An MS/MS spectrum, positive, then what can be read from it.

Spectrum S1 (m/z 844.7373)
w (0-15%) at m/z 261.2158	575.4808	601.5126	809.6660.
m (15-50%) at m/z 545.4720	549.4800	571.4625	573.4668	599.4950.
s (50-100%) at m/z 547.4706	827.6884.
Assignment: The ion is C53H98NO6+. Some main peaks are unassigned, so the spectrum may be mixed. Observed at 1607 s.

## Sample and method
Mass spectrometer: LTQ Velos ETD
Run type: pooled QC
Method: LC-MS/MS lipidomics positive mode
Project: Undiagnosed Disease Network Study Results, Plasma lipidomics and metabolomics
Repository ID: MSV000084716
